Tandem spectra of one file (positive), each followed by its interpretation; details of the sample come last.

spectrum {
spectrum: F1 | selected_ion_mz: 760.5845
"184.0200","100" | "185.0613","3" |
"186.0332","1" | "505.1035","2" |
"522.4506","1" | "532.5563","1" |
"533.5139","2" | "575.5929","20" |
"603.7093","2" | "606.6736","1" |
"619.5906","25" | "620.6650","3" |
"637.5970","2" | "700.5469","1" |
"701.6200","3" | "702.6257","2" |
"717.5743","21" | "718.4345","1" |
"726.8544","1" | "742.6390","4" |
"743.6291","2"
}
Composition C42H83NO8P+; not identified further. A better scan would help confirm this. It comes off at 3067 s.

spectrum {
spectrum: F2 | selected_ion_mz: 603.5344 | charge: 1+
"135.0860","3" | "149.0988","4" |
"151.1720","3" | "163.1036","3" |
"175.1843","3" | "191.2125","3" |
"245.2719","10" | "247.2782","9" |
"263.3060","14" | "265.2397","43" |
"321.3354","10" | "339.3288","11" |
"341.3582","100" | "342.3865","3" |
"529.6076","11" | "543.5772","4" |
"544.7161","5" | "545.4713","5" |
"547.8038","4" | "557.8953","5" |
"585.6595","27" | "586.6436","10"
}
Composition C39H71O4+; not identified further. A better scan would help confirm this. Some main peaks are unassigned, so the spectrum may be mixed. It comes off at 3049 s.

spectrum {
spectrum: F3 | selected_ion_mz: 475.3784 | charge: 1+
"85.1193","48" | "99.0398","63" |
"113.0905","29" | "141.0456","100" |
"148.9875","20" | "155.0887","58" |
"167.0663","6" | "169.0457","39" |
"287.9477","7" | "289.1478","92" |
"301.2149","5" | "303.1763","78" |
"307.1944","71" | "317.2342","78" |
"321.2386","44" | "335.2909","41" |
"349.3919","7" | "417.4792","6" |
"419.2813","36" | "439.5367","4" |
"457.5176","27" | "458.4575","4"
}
Best ion formula, uncertain: C30H51O4+. A better scan would help confirm this. Some main peaks are unassigned, so the spectrum may be mixed. It comes off at 3035 s.

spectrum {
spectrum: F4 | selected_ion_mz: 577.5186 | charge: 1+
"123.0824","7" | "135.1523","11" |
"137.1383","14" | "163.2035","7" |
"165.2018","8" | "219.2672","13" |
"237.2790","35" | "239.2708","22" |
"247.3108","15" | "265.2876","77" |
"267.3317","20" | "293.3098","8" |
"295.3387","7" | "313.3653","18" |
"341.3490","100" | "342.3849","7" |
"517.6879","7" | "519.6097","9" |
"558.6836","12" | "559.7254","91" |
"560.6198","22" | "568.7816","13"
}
Best ion formula, uncertain: C37H69O4+. A better scan would help confirm this. Some main peaks are unassigned, so the spectrum may be mixed. It comes off at 3051 s.

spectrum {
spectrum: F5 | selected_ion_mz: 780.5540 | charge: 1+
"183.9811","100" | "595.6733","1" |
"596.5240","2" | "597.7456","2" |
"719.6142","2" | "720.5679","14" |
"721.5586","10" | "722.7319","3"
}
Best ion formula, uncertain: C44H79NO8P+. It comes off at 3126 s.

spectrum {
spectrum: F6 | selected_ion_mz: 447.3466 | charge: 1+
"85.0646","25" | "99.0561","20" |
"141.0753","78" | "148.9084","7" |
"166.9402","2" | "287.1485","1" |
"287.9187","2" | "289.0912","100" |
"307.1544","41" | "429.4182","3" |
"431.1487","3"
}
Best ion formula, uncertain: C28H47O4+. A better scan would help confirm this. Some main peaks are unassigned, so the spectrum may be mixed. It comes off at 3179 s.

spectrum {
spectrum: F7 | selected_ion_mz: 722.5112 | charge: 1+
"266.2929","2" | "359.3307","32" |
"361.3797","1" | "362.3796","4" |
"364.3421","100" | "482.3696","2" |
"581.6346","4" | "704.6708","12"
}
Composition C41H73NO7P+; not identified further. A better scan would help confirm this. Some main peaks are unassigned, so the spectrum may be mixed. It comes off at 3205 s.

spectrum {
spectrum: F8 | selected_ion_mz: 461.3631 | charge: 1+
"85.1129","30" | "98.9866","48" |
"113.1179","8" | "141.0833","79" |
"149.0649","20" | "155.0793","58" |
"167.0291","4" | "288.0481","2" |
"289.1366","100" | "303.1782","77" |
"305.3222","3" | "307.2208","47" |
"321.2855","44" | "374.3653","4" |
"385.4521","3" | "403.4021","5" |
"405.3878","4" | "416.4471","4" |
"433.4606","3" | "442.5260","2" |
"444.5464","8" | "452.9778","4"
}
Composition C29H49O4+; not identified further. A better scan would help confirm this. Some main peaks are unassigned, so the spectrum may be mixed. It comes off at 3122 s.

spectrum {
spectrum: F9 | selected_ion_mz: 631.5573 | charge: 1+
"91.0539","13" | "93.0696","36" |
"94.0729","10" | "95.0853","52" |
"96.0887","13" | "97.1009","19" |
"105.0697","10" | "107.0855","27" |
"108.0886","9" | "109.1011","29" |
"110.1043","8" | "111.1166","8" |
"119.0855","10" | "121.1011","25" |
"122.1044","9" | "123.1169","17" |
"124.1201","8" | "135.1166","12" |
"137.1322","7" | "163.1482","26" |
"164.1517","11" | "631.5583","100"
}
Low-mass fragments fit 163.1482 C12H19+, 137.1322 C10H17+, 135.1166 C10H15+, 123.1169 C9H15+, 121.1011 C9H13+, 119.0855 C9H11+, 111.1166 C8H15+, 109.1011 C8H13+, 107.0855 C8H11+, 105.0697 C8H9+, 97.1009 C7H13+, 95.0853 C7H11+, 93.0696 C7H9+, 91.0539 C7H7+. Formula candidates: C41H76O2P+ (73% of fragment height). If right, neutral C41H75O2P, [M+H]+. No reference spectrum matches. It comes off at 3038 s.

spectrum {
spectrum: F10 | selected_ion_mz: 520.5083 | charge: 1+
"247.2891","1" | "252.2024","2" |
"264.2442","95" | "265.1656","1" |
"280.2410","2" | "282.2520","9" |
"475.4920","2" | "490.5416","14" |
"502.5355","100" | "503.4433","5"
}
Likely inorganic or metal-containing ion. It comes off at 3130 s.

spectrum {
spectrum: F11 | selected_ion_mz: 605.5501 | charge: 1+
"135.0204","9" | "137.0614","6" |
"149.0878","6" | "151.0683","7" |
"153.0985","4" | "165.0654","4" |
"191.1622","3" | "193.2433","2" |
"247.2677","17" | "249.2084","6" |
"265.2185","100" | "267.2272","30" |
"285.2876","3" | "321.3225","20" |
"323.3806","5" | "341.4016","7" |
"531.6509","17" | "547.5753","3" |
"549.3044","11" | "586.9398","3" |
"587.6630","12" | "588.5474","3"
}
Composition C39H73O4+; not identified further. A better scan would help confirm this. It comes off at 3206 s.

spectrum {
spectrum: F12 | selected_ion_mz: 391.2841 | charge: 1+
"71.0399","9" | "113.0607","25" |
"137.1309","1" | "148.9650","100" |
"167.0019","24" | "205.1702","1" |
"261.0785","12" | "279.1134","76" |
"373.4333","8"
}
Best ion formula, uncertain: C24H39O4+. Some main peaks are unassigned, so the spectrum may be mixed. It comes off at 3142 s.

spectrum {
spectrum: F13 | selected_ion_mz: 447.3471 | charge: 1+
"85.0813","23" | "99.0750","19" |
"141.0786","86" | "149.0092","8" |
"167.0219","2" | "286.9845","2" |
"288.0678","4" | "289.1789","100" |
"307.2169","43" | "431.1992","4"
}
Best ion formula, uncertain: C28H47O4+. A better scan would help confirm this. Some main peaks are unassigned, so the spectrum may be mixed. It comes off at 3116 s.

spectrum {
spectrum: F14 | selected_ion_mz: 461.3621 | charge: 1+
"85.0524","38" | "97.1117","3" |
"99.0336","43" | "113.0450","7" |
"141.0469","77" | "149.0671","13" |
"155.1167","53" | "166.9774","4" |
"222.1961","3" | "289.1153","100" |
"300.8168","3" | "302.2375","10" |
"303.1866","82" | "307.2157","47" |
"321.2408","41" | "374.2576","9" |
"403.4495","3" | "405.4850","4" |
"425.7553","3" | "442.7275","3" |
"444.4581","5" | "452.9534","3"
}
Composition C29H49O4+; not identified further. A better scan would help confirm this. Some main peaks are unassigned, so the spectrum may be mixed. It comes off at 3182 s.

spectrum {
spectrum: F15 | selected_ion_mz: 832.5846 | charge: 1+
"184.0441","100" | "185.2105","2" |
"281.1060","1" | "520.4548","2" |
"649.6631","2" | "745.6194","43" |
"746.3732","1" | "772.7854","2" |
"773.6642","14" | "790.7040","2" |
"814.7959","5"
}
Best ion formula, uncertain: C48H83NO8P+. It comes off at 3139 s.

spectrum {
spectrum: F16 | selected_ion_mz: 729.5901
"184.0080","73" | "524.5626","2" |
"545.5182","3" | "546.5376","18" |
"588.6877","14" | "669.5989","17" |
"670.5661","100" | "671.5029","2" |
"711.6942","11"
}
Best ion formula, uncertain: C41H82N2O6P+. It comes off at 3167 s.

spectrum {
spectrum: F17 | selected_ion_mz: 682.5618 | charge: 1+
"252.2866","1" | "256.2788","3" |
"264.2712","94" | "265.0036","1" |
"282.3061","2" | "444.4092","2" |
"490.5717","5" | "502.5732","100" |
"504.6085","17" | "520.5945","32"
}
Composition C40H76NO7+; not identified further. A better scan would help confirm this. It comes off at 3125 s.

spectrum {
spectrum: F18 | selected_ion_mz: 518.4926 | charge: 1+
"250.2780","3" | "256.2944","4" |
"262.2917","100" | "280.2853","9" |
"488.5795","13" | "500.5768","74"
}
Composition C34H64NO2+; not identified further. A better scan would help confirm this. Some main peaks are unassigned, so the spectrum may be mixed. It comes off at 3174 s.

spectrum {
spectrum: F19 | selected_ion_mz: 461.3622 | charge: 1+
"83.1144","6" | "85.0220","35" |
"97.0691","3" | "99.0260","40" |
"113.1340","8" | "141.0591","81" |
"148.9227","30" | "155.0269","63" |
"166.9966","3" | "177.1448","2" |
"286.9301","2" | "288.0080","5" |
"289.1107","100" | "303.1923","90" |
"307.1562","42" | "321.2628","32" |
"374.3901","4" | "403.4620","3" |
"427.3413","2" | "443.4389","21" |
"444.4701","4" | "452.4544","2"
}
Composition C29H49O4+; not identified further. A better scan would help confirm this. Some main peaks are unassigned, so the spectrum may be mixed. It comes off at 3044 s.

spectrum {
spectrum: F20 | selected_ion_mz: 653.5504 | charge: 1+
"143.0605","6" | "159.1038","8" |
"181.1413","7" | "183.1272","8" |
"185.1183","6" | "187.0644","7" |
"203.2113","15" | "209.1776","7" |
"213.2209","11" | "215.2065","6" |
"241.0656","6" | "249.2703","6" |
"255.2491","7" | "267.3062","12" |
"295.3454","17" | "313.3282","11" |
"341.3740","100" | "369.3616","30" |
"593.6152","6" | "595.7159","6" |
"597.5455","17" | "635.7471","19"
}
Composition C43H73O4+; not identified further. A better scan would help confirm this. Some main peaks are unassigned, so the spectrum may be mixed. It comes off at 3055 s.

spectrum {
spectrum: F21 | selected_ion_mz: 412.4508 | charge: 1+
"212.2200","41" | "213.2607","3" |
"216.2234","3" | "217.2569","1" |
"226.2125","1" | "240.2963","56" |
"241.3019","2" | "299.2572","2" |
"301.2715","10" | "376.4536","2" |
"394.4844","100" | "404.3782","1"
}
Composition C27H58NO+; not identified further. A better scan would help confirm this. Some main peaks are unassigned, so the spectrum may be mixed. It comes off at 3212 s.

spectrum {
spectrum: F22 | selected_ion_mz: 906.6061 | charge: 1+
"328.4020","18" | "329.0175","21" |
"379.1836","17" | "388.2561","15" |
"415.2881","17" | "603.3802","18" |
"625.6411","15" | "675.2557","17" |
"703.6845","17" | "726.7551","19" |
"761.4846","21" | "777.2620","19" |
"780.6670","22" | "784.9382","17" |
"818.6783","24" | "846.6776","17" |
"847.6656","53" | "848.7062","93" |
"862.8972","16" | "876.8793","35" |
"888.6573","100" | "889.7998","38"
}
Best ion formula, uncertain: C47H89NO13P+. This ion alone may not settle the call. Some main peaks are unassigned, so the spectrum may be mixed. It comes off at 3107 s.

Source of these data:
Species: Homo sapiens
MS platform: LTQ Orbitrap Velos
Sample metadata: treatment: icMERS-CoV infection; material: primary lung fibroblasts; time: 0 h; method: lipidomics LC-MS/MS, positive mode, HSS T3, LTQ Orbitrap Velos
Data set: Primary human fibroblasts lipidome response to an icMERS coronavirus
